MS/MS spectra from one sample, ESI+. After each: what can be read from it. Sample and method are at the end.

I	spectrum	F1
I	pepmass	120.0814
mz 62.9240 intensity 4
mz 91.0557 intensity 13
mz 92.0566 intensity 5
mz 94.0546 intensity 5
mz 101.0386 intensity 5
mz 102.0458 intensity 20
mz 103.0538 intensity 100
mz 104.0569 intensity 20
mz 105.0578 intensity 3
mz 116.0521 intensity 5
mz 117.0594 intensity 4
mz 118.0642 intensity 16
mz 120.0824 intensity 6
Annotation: Composition C8H10N+; not identified further. A better scan would help confirm this. Confidence 0.98. It comes off at 0.5 min.
Peak assignments: 102.0458: C8H6+•; 103.0538: C8H7+ (loss of NH3)

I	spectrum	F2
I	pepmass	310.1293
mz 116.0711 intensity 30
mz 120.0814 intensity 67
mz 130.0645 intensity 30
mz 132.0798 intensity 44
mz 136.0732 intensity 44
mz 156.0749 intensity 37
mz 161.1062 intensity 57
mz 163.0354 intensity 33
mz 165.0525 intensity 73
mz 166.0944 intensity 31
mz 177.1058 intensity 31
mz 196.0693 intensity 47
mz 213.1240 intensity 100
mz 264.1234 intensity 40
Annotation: Composition C15H20NO6+; not identified further. A better scan would help confirm this. Some main peaks are unassigned, so the spectrum may be mixed. It comes off at 0.6 min.

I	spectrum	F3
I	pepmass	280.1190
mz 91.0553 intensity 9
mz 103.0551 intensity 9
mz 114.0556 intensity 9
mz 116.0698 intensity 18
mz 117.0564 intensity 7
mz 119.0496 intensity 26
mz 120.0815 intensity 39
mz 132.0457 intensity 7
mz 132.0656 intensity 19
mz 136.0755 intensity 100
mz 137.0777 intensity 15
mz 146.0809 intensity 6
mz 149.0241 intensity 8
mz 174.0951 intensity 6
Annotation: Ion formula probably C14H18NO5+. A better scan would help confirm this. Confidence 0.77. It comes off at 0.6 min.
Peak assignments: 103.0551: C8H7+; 114.0556: C5H8NO2+; 116.0698: C5H10NO2+; 119.0496: C8H7O+; 120.0815: C8H10N+; 132.0656: C5H10NO3+; 136.0755: C8H10NO+; 146.0809: C6H12NO3+

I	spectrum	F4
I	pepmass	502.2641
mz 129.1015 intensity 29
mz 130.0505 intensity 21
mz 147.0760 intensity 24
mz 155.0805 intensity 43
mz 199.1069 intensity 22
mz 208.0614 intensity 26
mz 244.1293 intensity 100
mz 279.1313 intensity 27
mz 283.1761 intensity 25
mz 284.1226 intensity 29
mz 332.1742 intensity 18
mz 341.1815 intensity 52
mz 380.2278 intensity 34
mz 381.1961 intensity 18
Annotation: Not annotated. It comes off at 0.6 min.

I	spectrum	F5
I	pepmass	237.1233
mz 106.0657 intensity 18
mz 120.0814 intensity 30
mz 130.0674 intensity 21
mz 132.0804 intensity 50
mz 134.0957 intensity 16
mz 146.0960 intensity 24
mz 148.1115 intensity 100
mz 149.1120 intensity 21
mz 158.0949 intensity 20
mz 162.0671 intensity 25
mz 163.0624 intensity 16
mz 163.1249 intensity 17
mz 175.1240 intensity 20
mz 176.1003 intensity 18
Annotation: Ion C12H17N2O3+, likely [M+H]+ of C12H16N2O3; structure open. Confidence 0.78. It comes off at 0.7 min.
Peak assignments: 106.0657: C7H8N+; 120.0814: C8H10N+; 132.0804: C9H10N+; 134.0957: C9H12N+; 146.0960: C10H12N+ (loss of C2H5NO3); 148.1115: C10H14N+ (loss of C2H3NO3); 158.0949: C11H12N+ (loss of CH5NO3); 162.0671: C10H10O2+•; 163.0624: C9H9NO2+•

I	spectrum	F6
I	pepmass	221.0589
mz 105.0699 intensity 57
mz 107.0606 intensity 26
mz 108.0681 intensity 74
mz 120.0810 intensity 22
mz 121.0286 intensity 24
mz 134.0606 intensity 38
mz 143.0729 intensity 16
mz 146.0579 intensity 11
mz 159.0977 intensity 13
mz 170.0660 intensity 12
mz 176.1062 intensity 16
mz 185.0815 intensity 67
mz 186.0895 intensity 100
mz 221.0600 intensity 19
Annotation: Ion C10H10ClN4+, likely [M+H]+ of C10H9ClN4; structure open. Confidence 0.82. It comes off at 0.7 min.
Peak assignments: 105.0699: C8H9+; 107.0606: C6H7N2+; 108.0681: C6H8N2+•; 120.0810: C8H10N+; 146.0579: C7H6N4+•; 185.0815: C10H9N4+ (loss of HCl); 186.0895: C10H10N4+•; 221.0600: precursor

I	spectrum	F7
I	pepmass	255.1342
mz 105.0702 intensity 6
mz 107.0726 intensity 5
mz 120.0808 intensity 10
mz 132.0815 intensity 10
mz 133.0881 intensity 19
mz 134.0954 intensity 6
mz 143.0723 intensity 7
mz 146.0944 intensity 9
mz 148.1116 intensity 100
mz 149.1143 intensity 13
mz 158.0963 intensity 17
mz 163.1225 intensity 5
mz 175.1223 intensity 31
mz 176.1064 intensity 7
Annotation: Ion C12H19N2O4+, likely [M+H]+ of C12H18N2O4; structure open. Confidence 0.88. It comes off at 0.7 min.
Structure candidates for C12H18N2O4 [M+H]+, most likely first: 0.30 pyrraline, NC(CCCCn1c(C=O)ccc1CO)C(=O)O; 0.70 none of these
Peak assignments: 105.0702: C8H9+; 120.0808: C8H10N+; 132.0815: C9H10N+; 133.0881: C9H11N+•; 134.0954: C9H12N+; 148.1116: C10H14N+; 158.0963: C11H12N+ (loss of CH7NO4); 163.1225: C10H15N2+ (loss of C2H4O4); 175.1223: C11H15N2+ (loss of CH4O4); 176.1064: C11H14NO+ (loss of CH5NO3)

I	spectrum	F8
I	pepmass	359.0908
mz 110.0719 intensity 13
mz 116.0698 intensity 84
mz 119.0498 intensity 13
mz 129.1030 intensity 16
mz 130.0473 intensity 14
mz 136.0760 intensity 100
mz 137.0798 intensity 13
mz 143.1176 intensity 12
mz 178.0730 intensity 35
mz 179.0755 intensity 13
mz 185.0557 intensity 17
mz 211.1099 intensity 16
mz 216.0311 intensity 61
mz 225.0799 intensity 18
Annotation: Ion C14H19N2O7S+, likely [M+H]+ of C14H18N2O7S; structure open. A better scan would help confirm this. Confidence 0.75. It comes off at 0.8 min.
Structure candidates for C14H18N2O7S [M+H]+, most likely first: 0.15 NC(Cc1ccc(OS(=O)(=O)O)cc1)C(=O)N1CCCC1C(=O)O (in silico); 0.85 none of these
Peak assignments: 116.0698: C5H10NO2+; 119.0498: C8H7O+; 129.1030: C6H13N2O+; 136.0760: C8H10NO+; 143.1176: C7H15N2O+; 178.0730: C9H10N2O2+•; 185.0557: C7H9N2O4+; 216.0311: C8H10NO4S+

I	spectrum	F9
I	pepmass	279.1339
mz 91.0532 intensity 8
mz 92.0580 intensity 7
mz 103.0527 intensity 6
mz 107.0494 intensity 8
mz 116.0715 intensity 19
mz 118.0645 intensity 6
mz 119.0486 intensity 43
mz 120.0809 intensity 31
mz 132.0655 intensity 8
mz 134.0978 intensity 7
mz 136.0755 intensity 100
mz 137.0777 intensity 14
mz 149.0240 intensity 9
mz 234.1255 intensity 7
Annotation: Tentatively tyrosyl-proline, NC(Cc1ccc(O)cc1)C(=O)N1CCCC1C(=O)O or a related isomer (C14H18N2O4, [M+H]+). Class: Carboxylic acids and derivatives. Confidence 0.62. It comes off at 0.8 min.
Structure candidates for C14H18N2O4 [M+H]+, most likely first: 0.62 tyrosyl-proline, NC(Cc1ccc(O)cc1)C(=O)N1CCCC1C(=O)O; 0.04 NC(Cc1ccccc1)C(=O)N1CC(O)CC1C(=O)O; 0.34 none of these
Peak assignments: 91.0532: C7H7+; 107.0494: C7H7O+; 116.0715: C5H10NO2+; 118.0645: C8H8N+; 119.0486: C8H7O+; 120.0809: C8H10N+; 132.0655: C5H10NO3+; 136.0755: C8H10NO+; 149.0240: C8H5O3+

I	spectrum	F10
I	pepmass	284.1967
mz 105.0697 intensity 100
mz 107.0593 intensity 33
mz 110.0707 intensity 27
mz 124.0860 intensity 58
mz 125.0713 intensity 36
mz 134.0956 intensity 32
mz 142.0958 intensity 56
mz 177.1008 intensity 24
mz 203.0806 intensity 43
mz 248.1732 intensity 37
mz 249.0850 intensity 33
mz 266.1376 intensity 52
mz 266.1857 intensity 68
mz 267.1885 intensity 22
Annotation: Ion formula probably C14H26N3O3+. It comes off at 0.8 min.

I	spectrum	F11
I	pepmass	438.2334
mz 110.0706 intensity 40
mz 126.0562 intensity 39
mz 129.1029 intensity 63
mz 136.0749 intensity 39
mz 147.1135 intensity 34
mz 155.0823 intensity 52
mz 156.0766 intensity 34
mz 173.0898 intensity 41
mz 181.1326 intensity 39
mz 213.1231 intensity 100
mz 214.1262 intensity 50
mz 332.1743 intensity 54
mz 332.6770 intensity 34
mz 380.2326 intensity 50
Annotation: Small ions: 129.1029 C6H13N2O+. It comes off at 0.9 min.

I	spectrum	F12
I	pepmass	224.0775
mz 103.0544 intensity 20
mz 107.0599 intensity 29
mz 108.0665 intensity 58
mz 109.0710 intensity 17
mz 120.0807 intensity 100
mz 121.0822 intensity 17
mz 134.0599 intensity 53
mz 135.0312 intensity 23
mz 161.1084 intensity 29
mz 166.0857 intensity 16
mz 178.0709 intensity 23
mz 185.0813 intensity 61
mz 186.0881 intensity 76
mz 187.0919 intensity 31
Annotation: Ion formula probably C8H10N5O3+. The call may need more than this one scan. It comes off at 0.9 min.

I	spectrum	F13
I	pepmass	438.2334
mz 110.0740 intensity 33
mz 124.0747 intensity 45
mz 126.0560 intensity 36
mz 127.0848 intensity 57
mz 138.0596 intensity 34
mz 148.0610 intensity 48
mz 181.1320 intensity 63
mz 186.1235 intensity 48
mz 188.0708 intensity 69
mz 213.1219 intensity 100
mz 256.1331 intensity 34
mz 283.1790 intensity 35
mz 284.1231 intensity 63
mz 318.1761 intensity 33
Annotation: No confident match or formula. It comes off at 0.9 min.

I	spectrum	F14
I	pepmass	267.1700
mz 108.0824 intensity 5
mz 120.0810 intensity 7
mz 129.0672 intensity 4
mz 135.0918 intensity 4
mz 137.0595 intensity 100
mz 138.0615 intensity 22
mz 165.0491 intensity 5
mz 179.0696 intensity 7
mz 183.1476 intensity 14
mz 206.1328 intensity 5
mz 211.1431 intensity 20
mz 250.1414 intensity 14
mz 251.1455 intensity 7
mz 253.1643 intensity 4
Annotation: Ion C14H23N2O3+, likely [M+H]+ of C14H22N2O3; structure open. Class: Phenols. Confidence 0.80. It comes off at 0.9 min.
Peak assignments: 120.0810: C8H10N+; 135.0918: C8H11N2+; 137.0595: C8H9O2+; 179.0696: C10H11O3+ (loss of C4H12N2); 183.1476: C10H19N2O+ (loss of C4H4O2); 211.1431: C11H19N2O2+ (loss of C3H4O); 250.1414: C14H20NO3+ (loss of NH3)

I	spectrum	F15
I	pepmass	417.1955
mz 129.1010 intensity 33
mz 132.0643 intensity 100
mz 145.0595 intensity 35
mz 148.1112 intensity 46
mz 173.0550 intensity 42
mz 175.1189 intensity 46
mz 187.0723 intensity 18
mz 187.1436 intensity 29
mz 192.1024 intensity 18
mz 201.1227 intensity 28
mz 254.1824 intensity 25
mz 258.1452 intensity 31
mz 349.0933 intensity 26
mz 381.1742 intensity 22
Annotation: Neutral losses: 2 H2O to 381.1742. Small ions: 148.1112 C10H14N+, 145.0595 C5H9N2O3+, 132.0643 C5H10NO3+. It comes off at 0.9 min.

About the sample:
The study covers: Homo sapiens, Rattus norvegicus
Instrument: maXis
Preparation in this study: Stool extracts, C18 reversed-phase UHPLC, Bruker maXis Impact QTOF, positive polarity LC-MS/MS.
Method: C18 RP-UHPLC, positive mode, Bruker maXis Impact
Material: stool
Dataset: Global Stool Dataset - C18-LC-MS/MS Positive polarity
